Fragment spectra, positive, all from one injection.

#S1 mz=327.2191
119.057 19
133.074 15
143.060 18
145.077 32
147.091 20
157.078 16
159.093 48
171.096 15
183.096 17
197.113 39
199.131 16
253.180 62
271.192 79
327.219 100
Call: Fragments with one fitting formula: 147.091 C9H11N2+, 145.077 C9H9N2+, 143.060 C9H7N2+. Retention time: 371 s.

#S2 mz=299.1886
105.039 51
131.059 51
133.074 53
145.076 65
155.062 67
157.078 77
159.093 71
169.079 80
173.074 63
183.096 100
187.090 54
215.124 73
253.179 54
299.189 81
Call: Unassigned. Retention time: 373 s.

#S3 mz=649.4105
109.071 18
149.072 18
269.140 17
433.268 15
501.333 15
567.382 34 C39H51O3+ loss of CH6O4
585.393 63 C39H53O4+ loss of CH2O2 + H2O
586.396 31
595.378 33 C40H51O4+ loss of 3 H2O
603.404 20 C39H55O5+ loss of CH2O2
613.389 83 C40H53O5+ loss of 2 H2O
614.392 39
631.400 100 C40H55O6+ loss of H2O
632.404 45
Call: Ion formula probably C40H57O7+. Confidence 0.76. Retention time: 376 s.

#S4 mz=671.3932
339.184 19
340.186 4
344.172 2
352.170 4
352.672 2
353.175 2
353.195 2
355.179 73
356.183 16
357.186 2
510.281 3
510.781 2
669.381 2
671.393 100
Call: Ion formula probably C40H56NaO7+. This ion alone may not settle the call. Retention time: 377 s.

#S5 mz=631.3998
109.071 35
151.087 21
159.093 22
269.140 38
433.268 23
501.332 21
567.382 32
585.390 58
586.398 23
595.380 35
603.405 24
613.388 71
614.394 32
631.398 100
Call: Ion formula probably C40H55O6+. This ion alone may not settle the call. Retention time: 377 s.

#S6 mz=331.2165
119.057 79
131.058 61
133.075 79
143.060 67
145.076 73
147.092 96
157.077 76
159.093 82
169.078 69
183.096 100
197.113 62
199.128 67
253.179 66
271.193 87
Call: Fragments with one fitting formula: 147.092 C9H11N2+, 145.076 C9H9N2+, 143.060 C9H7N2+. Retention time: 378 s.

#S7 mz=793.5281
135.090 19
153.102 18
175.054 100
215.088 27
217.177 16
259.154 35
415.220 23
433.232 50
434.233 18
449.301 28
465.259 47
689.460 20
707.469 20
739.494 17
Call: Precursor loses 3 H2O to 739.494. Fragments with one fitting formula: 153.102 C8H13N2O+. Retention time: 386 s.

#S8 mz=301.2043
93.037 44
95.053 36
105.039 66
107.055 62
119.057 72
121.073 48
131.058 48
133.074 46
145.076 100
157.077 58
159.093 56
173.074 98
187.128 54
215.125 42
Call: No confident match or formula. Retention time: 388 s.

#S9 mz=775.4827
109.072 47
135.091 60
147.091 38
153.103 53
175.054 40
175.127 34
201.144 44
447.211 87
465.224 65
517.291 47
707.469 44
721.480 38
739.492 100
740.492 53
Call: Fragments with one fitting formula: 147.091 C9H11N2+. Retention time: 389 s.

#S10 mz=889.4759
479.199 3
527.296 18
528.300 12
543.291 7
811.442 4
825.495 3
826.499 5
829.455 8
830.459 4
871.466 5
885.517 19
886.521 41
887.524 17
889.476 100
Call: Precursor loses H2O to 871.466, C2H4O2 to 829.455. Retention time: 394 s.

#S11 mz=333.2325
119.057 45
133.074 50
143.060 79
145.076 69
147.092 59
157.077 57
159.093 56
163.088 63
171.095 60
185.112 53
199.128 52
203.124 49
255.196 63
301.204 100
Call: Fragments with one fitting formula: 147.092 C9H11N2+, 145.076 C9H9N2+, 143.060 C9H7N2+. Retention time: 396 s.

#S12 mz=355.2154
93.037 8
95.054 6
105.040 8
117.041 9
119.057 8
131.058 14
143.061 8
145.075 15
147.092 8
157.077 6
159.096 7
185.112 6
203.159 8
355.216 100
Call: Fragments with one fitting formula: 147.092 C9H11N2+, 143.061 C9H7N2+. Retention time: 398 s.

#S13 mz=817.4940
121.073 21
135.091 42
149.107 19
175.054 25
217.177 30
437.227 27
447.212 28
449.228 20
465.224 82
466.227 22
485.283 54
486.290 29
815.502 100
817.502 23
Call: Fragments with one fitting formula: 149.107 C9H13N2+. Retention time: 399 s.

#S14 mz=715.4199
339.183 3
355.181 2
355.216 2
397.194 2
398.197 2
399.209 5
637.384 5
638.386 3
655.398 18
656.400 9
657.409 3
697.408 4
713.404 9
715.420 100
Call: Ion formula probably C42H60NaO8+. This ion alone may not settle the call. Retention time: 400 s.

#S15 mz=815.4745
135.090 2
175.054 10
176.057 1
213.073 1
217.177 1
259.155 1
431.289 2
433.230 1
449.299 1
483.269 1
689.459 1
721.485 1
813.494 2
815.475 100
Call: Unknown. Retention time: 403 s.

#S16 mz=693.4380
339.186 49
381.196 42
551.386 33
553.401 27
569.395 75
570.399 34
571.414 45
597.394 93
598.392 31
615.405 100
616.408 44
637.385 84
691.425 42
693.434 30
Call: Ion formula probably C42H61O8+. A better scan would help confirm this. Retention time: 406 s.

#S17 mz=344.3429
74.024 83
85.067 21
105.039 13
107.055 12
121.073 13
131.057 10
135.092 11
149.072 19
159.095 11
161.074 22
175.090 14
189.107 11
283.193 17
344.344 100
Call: Fragments with one fitting formula: 135.092 C8H11N2+, 74.024 C2H4NO2+. Retention time: 407 s.

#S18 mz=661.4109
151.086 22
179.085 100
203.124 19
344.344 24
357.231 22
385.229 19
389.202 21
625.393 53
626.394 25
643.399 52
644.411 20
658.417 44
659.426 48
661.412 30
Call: Precursor loses H2O to 643.399. Retention time: 408 s.

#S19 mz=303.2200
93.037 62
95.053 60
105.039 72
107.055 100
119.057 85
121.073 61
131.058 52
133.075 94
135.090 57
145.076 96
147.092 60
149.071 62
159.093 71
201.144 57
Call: Fragments with one fitting formula: 147.092 C9H11N2+. Retention time: 409 s.

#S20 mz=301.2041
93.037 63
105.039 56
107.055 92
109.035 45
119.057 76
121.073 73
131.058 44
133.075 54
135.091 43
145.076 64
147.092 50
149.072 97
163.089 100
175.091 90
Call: Fragments with one fitting formula: 145.076 C9H9N2+. Retention time: 411 s.

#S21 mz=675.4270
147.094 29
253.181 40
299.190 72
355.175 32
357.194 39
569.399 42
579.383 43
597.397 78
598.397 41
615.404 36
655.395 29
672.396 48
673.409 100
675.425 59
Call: Ion formula probably C42H59O7+. A better scan would help confirm this. Retention time: 416 s.

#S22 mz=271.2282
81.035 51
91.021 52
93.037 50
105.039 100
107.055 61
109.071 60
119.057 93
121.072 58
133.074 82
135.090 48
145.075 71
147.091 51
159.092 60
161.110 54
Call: Unassigned. Retention time: 417 s.

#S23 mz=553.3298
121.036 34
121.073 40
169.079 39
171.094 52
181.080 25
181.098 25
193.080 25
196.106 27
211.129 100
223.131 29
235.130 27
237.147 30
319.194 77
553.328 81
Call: No confident match or formula. Retention time: 423 s.

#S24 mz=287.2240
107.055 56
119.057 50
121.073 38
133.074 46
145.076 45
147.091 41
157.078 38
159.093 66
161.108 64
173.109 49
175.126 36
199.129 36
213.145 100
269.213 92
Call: Precursor loses H2O to 269.213. Fragments with one fitting formula: 147.091 C9H11N2+, 145.076 C9H9N2+. Retention time: 428 s.

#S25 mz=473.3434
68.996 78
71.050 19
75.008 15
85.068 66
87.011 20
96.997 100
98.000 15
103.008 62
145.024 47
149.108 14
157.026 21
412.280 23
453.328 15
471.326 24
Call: Fragments with one fitting formula: 75.008 C2H3O3+. Retention time: 431 s.

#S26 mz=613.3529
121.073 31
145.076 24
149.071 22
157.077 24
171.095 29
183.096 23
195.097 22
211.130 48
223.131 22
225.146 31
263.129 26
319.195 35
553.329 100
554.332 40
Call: Precursor loses C2H4O2 to 553.329. Fragments with one fitting formula: 145.076 C9H9N2+. Retention time: 436 s.

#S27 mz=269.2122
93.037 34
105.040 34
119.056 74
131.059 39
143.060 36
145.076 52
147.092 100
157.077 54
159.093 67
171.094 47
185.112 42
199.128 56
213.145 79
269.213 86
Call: Unknown. Retention time: 438 s.

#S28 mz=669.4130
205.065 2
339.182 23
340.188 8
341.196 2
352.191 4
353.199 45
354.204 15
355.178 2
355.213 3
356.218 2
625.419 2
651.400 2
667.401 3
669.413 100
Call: Formula candidates: C38H57N2O8+ 0.25. Retention time: 440 s.

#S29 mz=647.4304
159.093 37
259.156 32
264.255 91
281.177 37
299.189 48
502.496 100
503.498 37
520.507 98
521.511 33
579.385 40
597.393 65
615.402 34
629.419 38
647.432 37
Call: Precursor loses H2O to 629.419, CH4O to 615.402. Retention time: 443 s.

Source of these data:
Organism: Sarcophyton glaucum
Acquired on: maXis
Study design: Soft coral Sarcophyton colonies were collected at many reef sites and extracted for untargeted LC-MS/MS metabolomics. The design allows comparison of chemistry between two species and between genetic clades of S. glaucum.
Material: soft coral tissue, dried
Extract: dichloromethane-methanol (1:1)
Latitude and longitude as deposited: 7.27 N, 134.53 E
Genotype: clade F
Method: C18 reverse phase, ESI positive, maXis
Data set: Sarcophyton coral samples from Palau
Keywords: coral
